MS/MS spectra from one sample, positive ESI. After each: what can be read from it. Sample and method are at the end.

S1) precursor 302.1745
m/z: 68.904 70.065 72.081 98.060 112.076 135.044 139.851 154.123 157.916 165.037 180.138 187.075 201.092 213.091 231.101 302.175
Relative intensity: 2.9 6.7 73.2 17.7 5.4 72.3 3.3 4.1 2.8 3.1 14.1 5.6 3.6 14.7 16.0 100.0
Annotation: [M+H]+ of C18H23NO3; best candidate, uncertain: Piperamide-C7:1, O=C(CCCCC=Cc1ccc2c(c1)OCO2)N1CCCC1. Confidence 0.62. Observed at 14.1 min.
Candidates for C18H23NO3 [M+H]+, with the chance of each: Piperamide-C7:1, O=C(CCCCC=Cc1ccc2c(c1)OCO2)N1CCCC1, p=0.62; none of these, p=0.38
Peaks: 302.175 precursor; 231.101 C14H15O3+ loss of C4H9N; 213.091 C14H13O2+ loss of C4H11NO; 187.075 C12H11O2+; 180.138 C11H18NO+; 154.123 C9H16NO+; 135.044 C8H7O2+; 112.076 C6H10NO+; 98.060 C5H8NO+; 72.081 C4H10N+; 70.065 C4H8N+

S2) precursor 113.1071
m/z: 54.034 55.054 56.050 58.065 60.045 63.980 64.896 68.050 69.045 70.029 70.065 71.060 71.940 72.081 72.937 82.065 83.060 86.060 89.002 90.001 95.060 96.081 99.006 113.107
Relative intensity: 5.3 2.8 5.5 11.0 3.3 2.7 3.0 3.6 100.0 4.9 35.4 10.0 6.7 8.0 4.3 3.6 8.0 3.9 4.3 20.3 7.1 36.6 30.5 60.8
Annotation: C6H13N2+; most likely C6H12N2 as [M+H]+. No structure assigned. Confidence 0.85. Observed at 14.2 min.
Peaks: 113.107 precursor; 96.081 C6H10N+ loss of NH3; 83.060 C4H7N2+ loss of C2H6; 72.081 C4H10N+ loss of C2H3N; 71.060 C3H7N2+ loss of C3H6; 70.065 C4H8N+ loss of C2H5N; 69.045 C3H5N2+ loss of C3H8; 58.065 C3H8N+ loss of C3H5N; 56.050 C3H6N+ loss of C3H7N; 54.034 C3H4N+ loss of C3H9N

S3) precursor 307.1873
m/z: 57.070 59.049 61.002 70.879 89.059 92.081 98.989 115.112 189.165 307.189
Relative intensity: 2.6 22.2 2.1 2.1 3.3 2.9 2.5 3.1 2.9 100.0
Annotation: Ion formula probably C16H28NaO4+. This ion alone may not settle the call. Confidence 0.52. Observed at 14.3 min.
Peaks: 307.189 precursor; 115.112 C7H15O+; 59.049 C3H7O+; 57.070 C4H9+

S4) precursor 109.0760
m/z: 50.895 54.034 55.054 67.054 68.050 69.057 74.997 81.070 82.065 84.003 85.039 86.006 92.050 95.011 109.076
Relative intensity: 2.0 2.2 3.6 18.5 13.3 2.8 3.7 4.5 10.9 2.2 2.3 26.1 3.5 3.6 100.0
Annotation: Composition C6H9N2+; not identified further. Confidence 1.00. Observed at 14.3 min.
Peaks: 109.076 precursor; 92.050 C6H6N+ loss of NH3; 82.065 C5H8N+ loss of HCN; 68.050 C4H6N+ loss of C2H3N; 67.054 C5H7+ loss of CH2N2; 55.054 C4H7+ loss of C2H2N2; 54.034 C3H4N+ loss of C3H5N

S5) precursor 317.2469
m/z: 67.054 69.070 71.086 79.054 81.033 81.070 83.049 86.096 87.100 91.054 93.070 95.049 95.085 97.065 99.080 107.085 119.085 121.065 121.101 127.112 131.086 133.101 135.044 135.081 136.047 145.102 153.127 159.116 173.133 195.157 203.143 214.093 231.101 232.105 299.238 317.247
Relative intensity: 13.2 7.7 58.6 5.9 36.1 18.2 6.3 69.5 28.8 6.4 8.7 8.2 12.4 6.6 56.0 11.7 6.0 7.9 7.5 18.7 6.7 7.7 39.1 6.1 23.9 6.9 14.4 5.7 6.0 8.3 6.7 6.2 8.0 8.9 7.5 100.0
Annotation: Fragments with one fitting formula: 173.133 C13H17+, 159.116 C12H15+, 153.127 C10H17O+, 145.102 C11H13+, 133.101 C10H13+, 131.086 C10H11+, 127.112 C8H15O+, 121.101 C9H13+, 121.065 C8H9O+, 119.085 C9H11+, 107.085 C8H11+, 99.080 C6H11O+, 97.065 C6H9O+, 95.085 C7H11+, 95.049 C6H7O+, 93.070 C7H9+, 91.054 C7H7+, 86.096 C5H12N+, 83.049 C5H7O+, 81.070 C6H9+, 81.033 C5H5O+, 79.054 C6H7+, 71.086 C5H11+, 69.070 C5H9+, 67.054 C5H7+. Often a marker: 86.096 (leucine or isoleucine immonium); isomers are possible. Observed at 14.3 min.

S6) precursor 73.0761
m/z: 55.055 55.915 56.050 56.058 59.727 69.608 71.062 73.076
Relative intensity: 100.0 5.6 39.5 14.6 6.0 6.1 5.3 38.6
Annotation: C3H9N2+; most likely C3H8N2 as [M+H]+. No structure assigned. Observed at 14.5 min.

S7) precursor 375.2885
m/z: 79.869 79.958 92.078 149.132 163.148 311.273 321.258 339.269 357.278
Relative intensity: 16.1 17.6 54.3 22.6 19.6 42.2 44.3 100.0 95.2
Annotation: C24H39O3+; most likely C24H38O3 as [M+H]+. No structure assigned. Class: Steroids and steroid derivatives. Confidence 0.82. Observed at 14.5 min.
Candidates for C24H38O3 [M+H]+, with the chance of each: CC1CCC(=O)OC2CC3C(CCC4CC(O)CCC43C)C3CCC1C23C, p=0.06; CC(CCC=O)C1CCC2C3CCC4CC(O)CCC4(C)C3CC(=O)C12C, p=0.05; CC(CCC(=O)O)C1CCC2C3CCC4CCCCC4(C)C3CC(=O)C12C, p=0.05; none of these, p=0.84
Peaks: 357.278 C24H37O2+ loss of H2O; 339.269 C24H35O+ loss of 2 H2O; 321.258 C24H33+ loss of 3 H2O; 311.273 C23H35+ loss of CH2O2 + H2O; 163.148 C12H19+; 149.132 C11H17+

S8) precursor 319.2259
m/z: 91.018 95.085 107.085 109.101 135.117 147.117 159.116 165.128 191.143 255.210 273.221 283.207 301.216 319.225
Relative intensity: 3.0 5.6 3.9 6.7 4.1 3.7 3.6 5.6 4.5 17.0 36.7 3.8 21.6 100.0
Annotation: C20H31O3+; most likely C20H30O3 as [M+H]+. No structure assigned. A better scan would help confirm this. Confidence 0.78. Observed at 14.5 min.
Candidates for C20H30O3 [M+H]+, with the chance of each: Steviol, C=C1CC23CCC4C(C)(C(=O)O)CCCC4(C)C2CCC1(O)C3, p=0.39; Isosteviol, CC12CCC3C(CCC4C(C)(C(=O)O)CCCC34C)(CC1=O)C2, p=0.24; CC12CCC3C(CCC4C(C)(C(=O)O)CCCC43C)(C1)C(=O)C2, p=0.03; C=C1CC23CCC4C(C(=O)O)CCCC4(C)C2CCC1(O)CC3, p=0.03; none of these, p=0.31
Peaks: 319.225 precursor; 301.216 C20H29O2+ loss of H2O; 283.207 C20H27O+ loss of 2 H2O; 273.221 C19H29O+ loss of CH2O2; 255.210 C19H27+ loss of CH2O2 + H2O; 191.143 C13H19O+; 165.128 C11H17O+; 159.116 C12H15+; 147.117 C11H15+; 135.117 C10H15+; 109.101 C8H13+; 107.085 C8H11+; 95.085 C7H11+

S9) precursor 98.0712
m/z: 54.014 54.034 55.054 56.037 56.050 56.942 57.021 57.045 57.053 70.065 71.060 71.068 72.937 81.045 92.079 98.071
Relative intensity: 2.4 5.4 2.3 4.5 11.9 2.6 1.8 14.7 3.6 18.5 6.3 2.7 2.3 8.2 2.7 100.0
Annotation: Composition C4H8N3+; not identified further. Confidence 1.00. Observed at 14.6 min.
Peaks: 98.071 precursor; 81.045 C4H5N2+ loss of NH3; 71.060 C3H7N2+ loss of HCN; 57.045 C2H5N2+ loss of C2H3N; 56.050 C3H6N+ loss of CH2N2; 54.034 C3H4N+ loss of CH4N2

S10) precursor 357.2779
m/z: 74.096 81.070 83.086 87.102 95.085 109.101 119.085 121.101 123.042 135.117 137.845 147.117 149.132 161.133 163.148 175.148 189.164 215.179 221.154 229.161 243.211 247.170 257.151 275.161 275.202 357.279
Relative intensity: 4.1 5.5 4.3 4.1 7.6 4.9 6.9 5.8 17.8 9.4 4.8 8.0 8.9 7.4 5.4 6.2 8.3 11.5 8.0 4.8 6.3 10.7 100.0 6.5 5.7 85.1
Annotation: Ion formula probably C24H37O2+. Observed at 14.6 min.

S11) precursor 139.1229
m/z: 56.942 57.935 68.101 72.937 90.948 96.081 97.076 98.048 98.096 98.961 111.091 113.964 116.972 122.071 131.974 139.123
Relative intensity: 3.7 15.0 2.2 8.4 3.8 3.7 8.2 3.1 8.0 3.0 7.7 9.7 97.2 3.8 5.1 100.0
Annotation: Composition C8H15N2+; not identified further. Observed at 14.6 min.

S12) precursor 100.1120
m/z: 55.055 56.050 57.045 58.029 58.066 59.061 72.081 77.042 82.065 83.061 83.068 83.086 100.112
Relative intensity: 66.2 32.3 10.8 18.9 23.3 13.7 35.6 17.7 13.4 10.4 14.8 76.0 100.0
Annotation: C6H14N+; most likely C6H13N as [M+H]+. No structure assigned. Confidence 0.83. Observed at 14.8 min.
Candidates for C6H13N [M+H]+, with the chance of each: Cyclohexylamine, NC1CCCCC1, p=0.12; 2,2,3,3-tetramethylaziridine, CC1(C)NC1(C)C, p=0.04; none of these, p=0.84
Peaks: 100.112 precursor; 83.086 C6H11+ loss of NH3; 72.081 C4H10N+ loss of C2H4; 58.066 C3H8N+ loss of C3H6; 56.050 C3H6N+ loss of C3H8; 55.055 C4H7+ loss of C2H7N

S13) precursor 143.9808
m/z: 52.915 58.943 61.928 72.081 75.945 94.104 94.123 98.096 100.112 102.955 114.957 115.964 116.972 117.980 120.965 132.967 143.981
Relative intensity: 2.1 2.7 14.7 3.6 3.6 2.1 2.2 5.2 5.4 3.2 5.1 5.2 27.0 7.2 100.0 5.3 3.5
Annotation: Likely inorganic or metal-containing ion. Confidence 0.80. Observed at 14.9 min.

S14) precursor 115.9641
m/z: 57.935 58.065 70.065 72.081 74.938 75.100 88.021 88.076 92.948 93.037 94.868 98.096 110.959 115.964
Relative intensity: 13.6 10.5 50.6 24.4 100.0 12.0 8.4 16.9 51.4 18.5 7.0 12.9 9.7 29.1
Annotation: Likely inorganic or metal-containing ion. Confidence 0.80. Observed at 15.1 min.

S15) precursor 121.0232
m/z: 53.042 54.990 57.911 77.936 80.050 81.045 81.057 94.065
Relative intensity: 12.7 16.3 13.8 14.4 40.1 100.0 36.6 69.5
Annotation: No confident match or formula. Observed at 15.3 min.

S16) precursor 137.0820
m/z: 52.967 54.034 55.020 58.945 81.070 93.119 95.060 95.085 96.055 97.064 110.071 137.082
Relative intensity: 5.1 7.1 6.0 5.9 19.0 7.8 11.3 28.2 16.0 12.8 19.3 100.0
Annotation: Composition C6H9N4+; not identified further. Observed at 15.6 min.

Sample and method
Source: Homo sapiens
Preparation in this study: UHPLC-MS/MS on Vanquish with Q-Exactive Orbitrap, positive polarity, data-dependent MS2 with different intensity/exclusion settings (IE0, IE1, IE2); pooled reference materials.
Sample: material: stool; treatment: vegan diet; method: LC-MS/MS positive, data-dependent MS2 setting IE1; extract: wet
Project: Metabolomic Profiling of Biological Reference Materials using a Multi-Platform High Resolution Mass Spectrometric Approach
